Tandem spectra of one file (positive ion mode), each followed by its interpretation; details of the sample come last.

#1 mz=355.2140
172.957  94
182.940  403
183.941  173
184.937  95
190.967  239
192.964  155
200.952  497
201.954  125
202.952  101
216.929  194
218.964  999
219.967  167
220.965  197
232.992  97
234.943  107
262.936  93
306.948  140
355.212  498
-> No confident formula. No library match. Eluted at 12 s.

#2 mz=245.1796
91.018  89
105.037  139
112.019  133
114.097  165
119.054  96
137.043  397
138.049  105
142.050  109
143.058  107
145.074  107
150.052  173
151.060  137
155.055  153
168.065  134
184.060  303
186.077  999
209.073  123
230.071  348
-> No confident formula. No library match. Eluted at 23 s.

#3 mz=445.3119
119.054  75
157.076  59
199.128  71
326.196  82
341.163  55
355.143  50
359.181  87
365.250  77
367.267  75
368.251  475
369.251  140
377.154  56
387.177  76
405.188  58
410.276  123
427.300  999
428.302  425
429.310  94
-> Losses from the precursor: H2O to 427.300. By mass alone: 157.076 C10H9N2+. No confident formula. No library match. Eluted at 145 s.

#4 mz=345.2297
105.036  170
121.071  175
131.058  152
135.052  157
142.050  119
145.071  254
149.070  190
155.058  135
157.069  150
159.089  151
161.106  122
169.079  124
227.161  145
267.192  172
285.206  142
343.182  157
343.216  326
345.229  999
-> By mass alone: 142.050 C6H8NO3+. No confident formula. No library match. Eluted at 165 s.

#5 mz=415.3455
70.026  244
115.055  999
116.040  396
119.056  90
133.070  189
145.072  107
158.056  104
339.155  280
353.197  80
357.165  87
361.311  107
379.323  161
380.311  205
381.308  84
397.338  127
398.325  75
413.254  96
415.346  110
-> Losses from the precursor: 2 H2O to 379.323. No confident formula. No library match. Eluted at 314 s.

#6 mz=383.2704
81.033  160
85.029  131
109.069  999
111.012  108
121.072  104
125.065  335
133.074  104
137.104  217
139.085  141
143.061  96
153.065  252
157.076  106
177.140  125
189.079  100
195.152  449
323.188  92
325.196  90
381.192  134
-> By mass alone: 157.076 C10H9N2+, 153.065 C7H9N2O2+, 143.061 C9H7N2+. No confident formula. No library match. Eluted at 354 s.

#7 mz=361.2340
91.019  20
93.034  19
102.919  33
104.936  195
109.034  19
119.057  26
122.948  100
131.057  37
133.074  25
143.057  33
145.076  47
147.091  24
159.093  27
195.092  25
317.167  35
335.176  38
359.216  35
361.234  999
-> By mass alone: 145.076 C9H9N2+, 93.034 C6H5O+. No confident formula. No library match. Eluted at 408 s.

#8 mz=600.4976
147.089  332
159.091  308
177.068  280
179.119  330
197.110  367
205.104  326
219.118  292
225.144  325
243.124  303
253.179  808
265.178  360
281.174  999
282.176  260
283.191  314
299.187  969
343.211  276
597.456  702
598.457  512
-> No confident formula. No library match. Eluted at 616 s.

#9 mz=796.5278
86.062  25
128.114  26
167.955  135
184.051  517
185.054  40
185.969  41
194.981  46 (C6H5NaO4P+)
276.253  76 (C15H34NO3+)
429.319  24
600.561  25
601.573  39
621.486  25
753.486  42
793.510  26
793.580  35
793.663  57
794.640  78
796.528  999 (C45H76NNaO7P+ (precursor))
-> Ion formula probably C45H76NNaO7P+. Another ion of the same compound would help confirm this. Confidence 0.70. Eluted at 646 s.

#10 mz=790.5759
71.047  41
86.060  50 (C4H8NO+)
146.954  320
184.051  801
585.522  89 (C39H69O3+)
586.525  62
607.504  285 (C34H72O6P+)
608.506  128
731.503  999 (C43H72O7P+ (C3H9N lost))
732.505  355
733.515  160 (C43H74O7P+ (C3H7N lost))
790.578  529 (C46H81NO7P+ (precursor))
-> Ion formula probably C46H81NO7P+. The call may need more than this one scan. Confidence 0.58. Eluted at 736 s.

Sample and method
Organism: Sarcophyton trocheliophorum
Instrument: maXis
Material: soft coral crude extract
Setting: Turtle Cove
Method: C18 reverse phase, ESI positive, maXis
Latitude and longitude as deposited: 7.08 N, 134.26 E
Extract: dichloromethane-methanol (1:1)
Dataset: Sarcophyton coral samples from Palau
